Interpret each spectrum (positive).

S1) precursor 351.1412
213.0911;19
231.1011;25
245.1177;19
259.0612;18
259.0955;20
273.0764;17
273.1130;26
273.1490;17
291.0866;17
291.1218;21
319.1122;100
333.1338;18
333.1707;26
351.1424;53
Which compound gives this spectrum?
Best ion formula, uncertain: C16H24NaO7+. RT = 4.0 min.
Annotated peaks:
351.1424 precursor
291.1218 C14H20NaO5+ loss of C2H4O2
273.1130 C16H17O4+ loss of H7NaO3
259.0955 C13H16NaO4+ loss of C3H8O3
245.1177 C15H17O3+ loss of CH7NaO4
231.1011 C12H16NaO3+ loss of C4H8O4
213.0911 C14H13O2+ loss of C2H11NaO5

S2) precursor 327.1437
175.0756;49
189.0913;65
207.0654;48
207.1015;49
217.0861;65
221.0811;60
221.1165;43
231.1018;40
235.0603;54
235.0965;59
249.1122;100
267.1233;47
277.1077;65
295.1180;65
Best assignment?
Likely formula C16H22O7 ([M+H]+, ion C16H23O7+). RT = 4.0 min.
Annotated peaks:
295.1180 C15H19O6+ loss of CH4O
277.1077 C15H17O5+ loss of CH6O2
267.1233 C14H19O5+ loss of C2H4O2
249.1122 C14H17O4+ loss of C2H6O3
235.0965 C13H15O4+ loss of C3H8O3
231.1018 C14H15O3+ loss of C2H8O4
221.0811 C12H13O4+ loss of C4H10O3
217.0861 C13H13O3+ loss of C3H10O4
207.1015 C12H15O3+ loss of C4H8O4
207.0654 C11H11O4+ loss of C5H12O3
189.0913 C12H13O2+ loss of C4H10O5
175.0756 C11H11O2+ loss of C5H12O5
Chance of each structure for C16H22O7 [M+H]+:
Boletunone A, COCC1=CCC2(C)C(O)C3C(C)COC(=O)C3OC2(O)C1=O: 0.11
COC(=O)C1=CCCC2(C)OC2C2OC(=O)C(C)C2C(O)C1O: 0.08
COC1C2OC(=O)C(C2(O)C(C)C)C2(O)C3OC3C3(CO3)C12C (in silico): 0.05
COCC1=CCC2(C(O)C1=O)C1C(C)COC(=O)C1OC2(C)O: 0.04
not listed: 0.72

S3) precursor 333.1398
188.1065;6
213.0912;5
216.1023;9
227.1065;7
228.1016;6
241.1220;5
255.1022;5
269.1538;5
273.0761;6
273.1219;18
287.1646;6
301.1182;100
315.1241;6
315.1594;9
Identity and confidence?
Likely metal adduct ion. RT = 4.0 min

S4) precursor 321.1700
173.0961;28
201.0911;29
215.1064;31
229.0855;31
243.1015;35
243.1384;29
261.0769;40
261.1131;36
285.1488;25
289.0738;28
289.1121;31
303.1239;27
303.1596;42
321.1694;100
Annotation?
Ion formula C18H25O5+; adduct and structure open. This scan alone may not settle the call. RT = 4.0 min.
Annotated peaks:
321.1694 precursor
303.1596 C18H23O4+ loss of H2O
285.1488 C18H21O3+ loss of 2 H2O
261.1131 C15H17O4+ loss of C3H8O
243.1384 C16H19O2+ loss of C2H6O3
243.1015 C15H15O3+ loss of C3H10O2
201.0911 C13H13O2+ loss of C5H12O3
173.0961 C12H13O+ loss of C6H12O4

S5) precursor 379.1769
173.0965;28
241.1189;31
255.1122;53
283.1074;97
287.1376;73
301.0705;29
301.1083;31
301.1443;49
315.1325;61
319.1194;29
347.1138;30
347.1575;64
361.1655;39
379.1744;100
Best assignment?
Ion formula C20H27O7+; adduct and structure open. This scan alone may not settle the call. RT = 4.1 min

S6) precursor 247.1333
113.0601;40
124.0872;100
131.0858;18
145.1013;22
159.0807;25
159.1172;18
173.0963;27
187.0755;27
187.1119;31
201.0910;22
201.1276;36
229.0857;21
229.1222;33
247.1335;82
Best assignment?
Ion formula C15H19O3+; adduct and structure open. RT = 4.1 min.
Annotated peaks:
247.1335 precursor
229.1222 C15H17O2+ loss of H2O
201.1276 C14H17O+ loss of CH2O2
201.0910 C13H13O2+ loss of C2H6O
187.1119 C13H15O+ loss of C2H4O2
187.0755 C12H11O2+ loss of C3H8O
173.0963 C12H13O+ loss of C3H6O2
159.1172 C12H15+ loss of C3H4O3
159.0807 C11H11O+ loss of C4H8O2
145.1013 C11H13+ loss of C4H6O3
131.0858 C10H11+ loss of C5H8O3
113.0601 C6H9O2+ loss of C9H10O

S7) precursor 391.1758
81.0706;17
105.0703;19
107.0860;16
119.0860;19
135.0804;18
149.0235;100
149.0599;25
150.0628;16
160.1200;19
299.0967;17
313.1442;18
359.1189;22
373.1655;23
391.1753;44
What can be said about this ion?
Best ion formula, uncertain: C21H27O7+. RT = 4.1 min.
Annotated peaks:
391.1753 precursor
373.1655 C21H25O6+ loss of H2O
313.1442 C19H21O4+ loss of C2H6O3
149.0599 C9H9O2+
149.0235 C8H5O3+
135.0804 C9H11O+
119.0860 C9H11+
107.0860 C8H11+
105.0703 C8H9+
81.0706 C6H9+

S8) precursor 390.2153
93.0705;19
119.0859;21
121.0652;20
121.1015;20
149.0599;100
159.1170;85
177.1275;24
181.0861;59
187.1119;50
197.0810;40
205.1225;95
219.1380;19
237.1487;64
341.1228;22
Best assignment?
Small ions: 159.1170 C12H15+, 121.1015 C9H13+, 121.0652 C8H9O+, 119.0859 C9H11+, 93.0705 C7H9+. No confident formula. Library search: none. RT = 4.1 min

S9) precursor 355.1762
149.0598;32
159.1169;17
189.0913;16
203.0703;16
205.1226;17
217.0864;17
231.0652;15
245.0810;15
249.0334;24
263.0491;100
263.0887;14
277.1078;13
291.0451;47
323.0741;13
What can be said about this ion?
Likely calcium adduct ion: CaC15H32O5Na+. RT = 4.1 min

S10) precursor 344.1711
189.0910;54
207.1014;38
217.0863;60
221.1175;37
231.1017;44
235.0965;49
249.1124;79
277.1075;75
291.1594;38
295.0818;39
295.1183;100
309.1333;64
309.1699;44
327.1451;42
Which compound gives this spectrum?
Likely calcium adduct ion: CaC13H31NO5Na+. RT = 4.1 min

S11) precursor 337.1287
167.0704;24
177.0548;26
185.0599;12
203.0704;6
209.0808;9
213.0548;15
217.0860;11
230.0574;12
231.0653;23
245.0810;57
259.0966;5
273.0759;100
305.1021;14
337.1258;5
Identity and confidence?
Likely formula C17H20O7 ([M+H]+, ion C17H21O7+). RT = 4.1 min.
Annotated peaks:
337.1258 precursor
305.1021 C16H17O6+ loss of CH4O
273.0759 C15H13O5+ loss of C2H8O2
259.0966 C15H15O4+ loss of C2H6O3
245.0810 C14H13O4+ loss of C3H8O3
231.0653 C13H11O4+ loss of C4H10O3
230.0574 C13H10O4+•
217.0860 C13H13O3+ loss of C4H8O4
209.0808 C11H13O4+ loss of C6H8O3
203.0704 C12H11O3+ loss of C5H10O4
185.0599 C12H9O2+ loss of C5H12O5
177.0548 C10H9O3+ loss of C7H12O4
167.0704 C9H11O3+ loss of C8H10O4

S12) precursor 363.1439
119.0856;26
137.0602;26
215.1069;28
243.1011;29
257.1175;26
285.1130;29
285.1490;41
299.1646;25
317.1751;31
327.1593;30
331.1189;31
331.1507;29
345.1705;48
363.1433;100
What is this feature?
Likely formula C19H22O7 ([M+H]+, ion C19H23O7+). RT = 4.2 min.
Annotated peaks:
363.1433 precursor
331.1189 C18H19O6+ loss of CH4O
285.1490 C18H21O3+ loss of CH2O4
285.1130 C17H17O4+ loss of C2H6O3
257.1175 C16H17O3+ loss of C3H6O4
215.1069 C14H15O2+ loss of C5H8O5
137.0602 C8H9O2+
119.0856 C9H11+

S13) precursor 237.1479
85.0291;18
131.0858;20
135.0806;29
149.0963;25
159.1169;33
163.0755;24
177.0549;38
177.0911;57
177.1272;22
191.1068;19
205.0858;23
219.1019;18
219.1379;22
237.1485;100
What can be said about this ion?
Likely formula C14H20O3 ([M+H]+, ion C14H21O3+). RT = 4.2 min.
Annotated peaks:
237.1485 precursor
219.1379 C14H19O2+ loss of H2O
191.1068 C12H15O2+ loss of C2H6O
177.1272 C12H17O+ loss of C2H4O2
177.0911 C11H13O2+ loss of C3H8O
163.0755 C10H11O2+ loss of C4H10O
159.1169 C12H15+ loss of C2H6O3
149.0963 C10H13O+ loss of C4H8O2
135.0806 C9H11O+ loss of C5H10O2
131.0858 C10H11+ loss of C4H10O3
85.0291 C4H5O2+ loss of C10H16O

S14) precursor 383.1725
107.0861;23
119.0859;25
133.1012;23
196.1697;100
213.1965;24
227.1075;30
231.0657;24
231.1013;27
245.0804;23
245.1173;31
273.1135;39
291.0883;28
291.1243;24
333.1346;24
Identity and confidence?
Small ions: 133.1012 C10H13+, 119.0859 C9H11+, 107.0861 C8H11+. No confident formula. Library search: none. RT = 4.2 min

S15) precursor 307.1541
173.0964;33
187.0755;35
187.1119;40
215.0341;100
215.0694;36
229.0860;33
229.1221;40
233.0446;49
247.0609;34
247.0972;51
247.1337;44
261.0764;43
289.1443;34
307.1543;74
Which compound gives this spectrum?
Ion formula C17H23O5+; adduct and structure open. RT = 4.2 min.
Annotated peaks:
307.1543 precursor
289.1443 C17H21O4+ loss of H2O
247.1337 C15H19O3+ loss of C2H4O2
247.0972 C14H15O4+ loss of C3H8O
229.1221 C15H17O2+ loss of C2H6O3
229.0860 C14H13O3+ loss of C3H10O2
187.1119 C13H15O+ loss of C4H8O4
187.0755 C12H11O2+ loss of C5H12O3
173.0964 C12H13O+ loss of C5H10O4

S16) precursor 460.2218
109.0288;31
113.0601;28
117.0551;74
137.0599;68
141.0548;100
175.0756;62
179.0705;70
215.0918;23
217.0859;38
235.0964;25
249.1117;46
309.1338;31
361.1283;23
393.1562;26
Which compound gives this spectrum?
Small ions: 117.0551 C5H9O3+, 113.0601 C6H9O2+, 109.0288 C6H5O2+. No confident formula. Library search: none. RT = 4.2 min

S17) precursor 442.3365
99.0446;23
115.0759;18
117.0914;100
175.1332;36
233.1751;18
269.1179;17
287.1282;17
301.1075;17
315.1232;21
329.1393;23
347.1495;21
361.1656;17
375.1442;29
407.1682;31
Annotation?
[M+NH4]+ of C21H44O8; a weak lead is PPG (7), CC(O)COC(C)COC(C)COC(C)COC(C)COC(C)COC(C)CO or something close to it. Much of the strong signal is not assigned to this ion. RT = 4.3 min

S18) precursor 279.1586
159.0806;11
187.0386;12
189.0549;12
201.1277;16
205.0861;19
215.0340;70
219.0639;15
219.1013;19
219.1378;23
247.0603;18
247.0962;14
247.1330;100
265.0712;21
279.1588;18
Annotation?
Best ion formula, uncertain: C16H23O4+. RT = 4.3 min.
Annotated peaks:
279.1588 precursor
247.1330 C15H19O3+ loss of CH4O
219.1378 C14H19O2+ loss of C2H4O2
205.0861 C12H13O3+ loss of C4H10O
201.1277 C14H17O+ loss of C2H6O3
159.0806 C11H11O+ loss of C5H12O3

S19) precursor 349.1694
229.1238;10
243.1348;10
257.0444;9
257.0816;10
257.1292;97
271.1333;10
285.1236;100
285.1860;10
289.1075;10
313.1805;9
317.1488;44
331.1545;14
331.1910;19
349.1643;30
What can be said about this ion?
No confident formula. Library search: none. RT = 4.3 min

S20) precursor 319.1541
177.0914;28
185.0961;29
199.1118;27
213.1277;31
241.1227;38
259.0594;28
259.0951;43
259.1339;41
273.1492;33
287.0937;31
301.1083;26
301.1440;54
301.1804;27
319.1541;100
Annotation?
Ion formula C18H23O5+; adduct and structure open. This scan alone may not settle the call. RT = 4.3 min.
Annotated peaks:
319.1541 precursor
301.1440 C18H21O4+ loss of H2O
273.1492 C17H21O3+ loss of CH2O2
259.1339 C16H19O3+ loss of C2H4O2
241.1227 C16H17O2+ loss of C2H6O3
213.1277 C15H17O+ loss of C3H6O4
199.1118 C14H15O+ loss of C4H8O4
185.0961 C13H13O+ loss of C5H10O4
177.0914 C11H13O2+ loss of C7H10O3

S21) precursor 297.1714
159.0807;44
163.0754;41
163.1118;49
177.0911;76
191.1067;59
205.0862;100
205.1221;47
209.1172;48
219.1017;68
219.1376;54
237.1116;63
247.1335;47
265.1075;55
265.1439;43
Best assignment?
Ion formula C16H25O5+; adduct and structure open. RT = 4.3 min.
Annotated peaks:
265.1439 C15H21O4+ loss of CH4O
247.1335 C15H19O3+ loss of CH6O2
219.1017 C13H15O3+ loss of C3H10O2
209.1172 C12H17O3+ loss of C4H8O2
205.1221 C13H17O2+ loss of C3H8O3
191.1067 C12H15O2+ loss of C4H10O3
177.0911 C11H13O2+ loss of C5H12O3
163.1118 C11H15O+ loss of C5H10O4
163.0754 C10H11O2+ loss of C6H14O3
159.0807 C11H11O+ loss of C5H14O4

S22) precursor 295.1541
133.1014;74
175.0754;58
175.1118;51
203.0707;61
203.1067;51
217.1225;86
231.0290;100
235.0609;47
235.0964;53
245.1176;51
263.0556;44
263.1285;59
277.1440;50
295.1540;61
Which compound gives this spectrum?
Likely formula C16H22O5 ([M+H]+, ion C16H23O5+). RT = 4.3 min.
Annotated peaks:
295.1540 precursor
277.1440 C16H21O4+ loss of H2O
263.1285 C15H19O4+ loss of CH4O
245.1176 C15H17O3+ loss of CH6O2
235.0964 C13H15O4+ loss of C3H8O
217.1225 C14H17O2+ loss of C2H6O3
203.1067 C13H15O2+ loss of C3H8O3
175.1118 C12H15O+ loss of C4H8O4
175.0754 C11H11O2+ loss of C5H12O3
133.1014 C10H13+ loss of C6H10O5

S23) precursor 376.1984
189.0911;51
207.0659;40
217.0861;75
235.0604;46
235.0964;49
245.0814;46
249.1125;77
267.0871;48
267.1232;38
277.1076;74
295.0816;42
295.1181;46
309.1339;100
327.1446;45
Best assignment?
No confident formula. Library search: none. RT = 4.3 min

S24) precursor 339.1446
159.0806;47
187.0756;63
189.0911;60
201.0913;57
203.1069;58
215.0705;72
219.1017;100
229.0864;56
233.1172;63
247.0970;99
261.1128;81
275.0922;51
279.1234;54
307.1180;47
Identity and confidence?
Likely formula C17H22O7 ([M+H]+, ion C17H23O7+). RT = 4.4 min.
Annotated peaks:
307.1180 C16H19O6+ loss of CH4O
279.1234 C15H19O5+ loss of C2H4O2
275.0922 C15H15O5+ loss of C2H8O2
261.1128 C15H17O4+ loss of C2H6O3
247.0970 C14H15O4+ loss of C3H8O3
233.1172 C14H17O3+ loss of C3H6O4
229.0864 C14H13O3+ loss of C3H10O4
219.1017 C13H15O3+ loss of C4H8O4
203.1069 C13H15O2+ loss of C4H8O5
201.0913 C13H13O2+ loss of C4H10O5
189.0911 C12H13O2+ loss of C5H10O5
187.0756 C12H11O2+ loss of C5H12O5
159.0806 C11H11O+ loss of C6H12O6

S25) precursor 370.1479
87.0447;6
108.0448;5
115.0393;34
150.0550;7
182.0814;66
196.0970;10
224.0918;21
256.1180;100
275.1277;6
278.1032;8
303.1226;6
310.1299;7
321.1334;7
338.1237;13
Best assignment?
Precursor loses CH4O to 338.1237, C6H10O4 to 224.0918. Small ions: 115.0393 C5H7O3+, 87.0447 C4H7O2+. Formula candidates: C17H24NO8+, score 0.24. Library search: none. RT = 4.4 min

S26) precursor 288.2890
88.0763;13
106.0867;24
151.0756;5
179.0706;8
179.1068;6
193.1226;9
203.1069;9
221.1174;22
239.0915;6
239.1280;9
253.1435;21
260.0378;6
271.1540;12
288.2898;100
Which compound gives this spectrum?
Best ion formula, uncertain: C17H38NO2+. RT = 4.4 min

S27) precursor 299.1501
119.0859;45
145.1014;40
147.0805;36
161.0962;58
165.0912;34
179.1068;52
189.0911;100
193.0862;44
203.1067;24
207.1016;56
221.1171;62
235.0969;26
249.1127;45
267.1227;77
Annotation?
Likely formula C15H22O6 ([M+H]+, ion C15H23O6+). RT = 4.4 min.
Annotated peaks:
267.1227 C14H19O5+ loss of CH4O
249.1127 C14H17O4+ loss of CH6O2
235.0969 C13H15O4+ loss of C2H8O2
221.1171 C13H17O3+ loss of C2H6O3
207.1016 C12H15O3+ loss of C3H8O3
203.1067 C13H15O2+ loss of C2H8O4
193.0862 C11H13O3+ loss of C4H10O3
189.0911 C12H13O2+ loss of C3H10O4
179.1068 C11H15O2+ loss of C4H8O4
165.0912 C10H13O2+ loss of C5H10O4
161.0962 C11H13O+ loss of C4H10O5
147.0805 C10H11O+ loss of C5H12O5
145.1014 C11H13+ loss of C4H10O6
119.0859 C9H11+ loss of C6H12O6

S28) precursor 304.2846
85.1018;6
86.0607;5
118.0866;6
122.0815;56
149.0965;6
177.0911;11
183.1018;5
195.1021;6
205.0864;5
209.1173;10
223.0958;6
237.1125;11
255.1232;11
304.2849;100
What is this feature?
Best ion formula, uncertain: C17H38NO3+. RT = 4.5 min.
Annotated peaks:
304.2849 precursor
122.0815 C4H12NO3+ loss of C13H26
118.0866 C5H12NO2+ loss of C12H26O
86.0607 C4H8NO+
85.1018 C6H13+
Chance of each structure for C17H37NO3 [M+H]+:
N,N-bis(2-hydroxyethyl)tridecan-1-amine oxide, CCCCCCCCCCCCC[N+]([O-])(CCO)CCO: 0.12
not listed: 0.88

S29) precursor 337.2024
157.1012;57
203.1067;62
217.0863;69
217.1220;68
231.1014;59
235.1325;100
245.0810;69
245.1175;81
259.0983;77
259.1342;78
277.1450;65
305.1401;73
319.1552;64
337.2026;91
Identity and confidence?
Ion formula C19H29O5+; adduct and structure open. This scan alone may not settle the call. RT = 4.5 min.
Annotated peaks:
337.2026 precursor
277.1450 C16H21O4+ loss of C3H8O
259.1342 C16H19O3+ loss of C3H10O2
203.1067 C13H15O2+ loss of C6H14O3
157.1012 C12H13+ loss of C7H16O5

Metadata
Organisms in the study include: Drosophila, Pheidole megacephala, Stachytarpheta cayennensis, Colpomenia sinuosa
MS platform: Q Exactive
Method: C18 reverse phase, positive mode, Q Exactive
Extract: methanol (100%)
Material: seawater dissolved organic matter
Latitude and longitude as deposited: 21.64 N, 158.06 W
Project: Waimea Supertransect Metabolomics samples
